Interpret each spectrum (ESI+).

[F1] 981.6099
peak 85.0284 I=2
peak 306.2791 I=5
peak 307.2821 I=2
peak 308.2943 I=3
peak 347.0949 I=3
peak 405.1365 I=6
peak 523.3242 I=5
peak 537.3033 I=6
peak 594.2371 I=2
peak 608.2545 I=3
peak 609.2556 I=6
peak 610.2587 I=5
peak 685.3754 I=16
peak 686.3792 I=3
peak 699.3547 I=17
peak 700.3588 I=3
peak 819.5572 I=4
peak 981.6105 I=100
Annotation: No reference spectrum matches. No confident formula. Mass differences fit C6H10O5 to 819.5572. Low-mass fragments fit 85.0284 C4H5O2+. Retention time: 8.9 min.

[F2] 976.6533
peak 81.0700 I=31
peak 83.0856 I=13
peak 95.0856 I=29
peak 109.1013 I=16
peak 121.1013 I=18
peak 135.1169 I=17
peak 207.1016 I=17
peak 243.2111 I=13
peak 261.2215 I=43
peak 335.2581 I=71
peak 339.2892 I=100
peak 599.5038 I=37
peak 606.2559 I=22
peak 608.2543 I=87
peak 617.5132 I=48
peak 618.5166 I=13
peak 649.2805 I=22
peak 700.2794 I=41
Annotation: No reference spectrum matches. No confident formula. Low-mass fragments fit 135.1169 C10H15+, 121.1013 C9H13+, 109.1013 C8H13+, 95.0856 C7H11+, 83.0856 C6H11+, 81.0700 C6H9+. Retention time: 8.9 min.

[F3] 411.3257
peak 57.0702 I=19 "C4H9+"
peak 69.0700 I=100 "C5H9+"
peak 81.0700 I=16 "C6H9+"
peak 83.0856 I=31 "C6H11+"
peak 95.0856 I=15 "C7H11+"
peak 107.0856 I=10 "C8H11+"
peak 109.1013 I=12 "C8H13+"
peak 125.1326 I=13 "C9H17+"
peak 182.1178 I=37
peak 213.1639 I=12 "C16H21+"
peak 214.1075 I=53
peak 269.1901 I=9 "C19H25O+"
peak 284.1772 I=17 "C19H24O2+•"
peak 285.1811 I=42
peak 286.1852 I=10
peak 393.3149 I=19 "C28H41O+"
peak 394.2745 I=15
peak 411.3248 I=87 "precursor"
Annotation: Ion formula C28H43O2+; adduct and structure open. This scan alone may not settle the call. Confidence 0.92. Retention time: 8.9 min.

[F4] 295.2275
peak 67.0536 I=23 "C5H7+"
peak 69.0692 I=19 "C5H9+"
peak 71.0848 I=22 "C5H11+"
peak 81.0690 I=27 "C6H9+"
peak 93.0700 I=23 "C7H9+"
peak 95.0855 I=23 "C7H11+"
peak 97.1012 I=25 "C7H13+"
peak 99.0805 I=23 "C6H11O+"
peak 107.0856 I=21 "C8H11+"
peak 109.1012 I=19 "C8H13+"
peak 140.0343 I=93
peak 151.1118 I=27 "C10H15O+"
peak 154.0499 I=40
peak 179.1433 I=17 "C12H19O+"
peak 276.1595 I=17
peak 277.2161 I=75 "C18H29O2+"
peak 278.1751 I=100
peak 295.2244 I=18 "precursor"
Annotation: Ion formula C18H31O3+; adduct and structure open. Possibly formed in the source. Confidence 0.95. Retention time: 8.9 min.

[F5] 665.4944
peak 57.0702 I=2 "C4H9+"
peak 67.0544 I=3 "C5H7+"
peak 69.0700 I=2 "C5H9+"
peak 71.0857 I=2 "C5H11+"
peak 81.0700 I=3 "C6H9+"
peak 95.0856 I=5 "C7H11+"
peak 109.1013 I=3 "C8H13+"
peak 204.0656 I=3
peak 251.0915 I=5 "C13H15O5+"
peak 313.2738 I=3 "C19H37O3+"
peak 337.2737 I=4 "C21H37O3+"
peak 352.1901 I=4
peak 353.2298 I=19 "C18H34NaO5+"
peak 354.2340 I=2
peak 409.2559 I=14 "C21H38NaO6+"
peak 608.2538 I=3
peak 624.2491 I=4
peak 665.4963 I=100 "precursor"
Annotation: Best ion formula, uncertain: C37H70NaO8+. Retention time: 8.9 min.

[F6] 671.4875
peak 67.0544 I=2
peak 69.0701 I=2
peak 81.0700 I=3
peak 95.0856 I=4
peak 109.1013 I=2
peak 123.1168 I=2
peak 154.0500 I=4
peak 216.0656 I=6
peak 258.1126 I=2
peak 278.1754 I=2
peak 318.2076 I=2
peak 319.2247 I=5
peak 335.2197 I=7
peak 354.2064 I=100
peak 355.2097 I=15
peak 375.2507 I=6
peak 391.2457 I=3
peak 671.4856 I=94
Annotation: Best ion formula, uncertain: C39H68NaO7+. This scan alone may not settle the call. Retention time: 8.9 min.

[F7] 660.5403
peak 57.0702 I=16 "C4H9+"
peak 67.0544 I=19 "C5H7+"
peak 71.0856 I=22 "C5H11+"
peak 81.0700 I=24 "C6H9+"
peak 83.0856 I=13 "C6H11+"
peak 93.0699 I=13 "C7H9+"
peak 95.0856 I=24 "C7H11+"
peak 109.1013 I=28 "C8H13+"
peak 149.1326 I=12 "C11H17+"
peak 227.1277 I=20 "C12H19O4+"
peak 229.1436 I=43 "C12H21O4+"
peak 269.1748 I=28 "C15H25O4+"
peak 277.2163 I=19 "C18H29O2+"
peak 313.2738 I=100 "C19H37O3+"
peak 351.2531 I=16 "C21H35O4+"
peak 467.3730 I=43
peak 507.4044 I=49
peak 589.4826 I=12 "C37H65O5+"
Annotation: Best ion formula, uncertain: C37H74NO8+. Retention time: 8.9 min.

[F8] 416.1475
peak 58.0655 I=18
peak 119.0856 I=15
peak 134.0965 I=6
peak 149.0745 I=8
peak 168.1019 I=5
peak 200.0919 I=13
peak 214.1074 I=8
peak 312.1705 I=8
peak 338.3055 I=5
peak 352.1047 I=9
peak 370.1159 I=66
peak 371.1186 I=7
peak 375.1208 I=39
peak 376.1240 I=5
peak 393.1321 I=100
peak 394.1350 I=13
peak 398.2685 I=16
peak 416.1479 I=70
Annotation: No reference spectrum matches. No confident formula. Low-mass fragments fit 134.0965 C9H12N+, 119.0856 C9H11+, 58.0655 C3H8N+. Retention time: 8.9 min.

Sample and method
Source given for the study: Alternaria
Instrument: Q Exactive
Time: 3 weeks
Material: fungal culture extract
Method: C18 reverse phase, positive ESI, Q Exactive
Extract: ethyl acetate
Title: Chemical and Genetic Fungal Diversity
Repository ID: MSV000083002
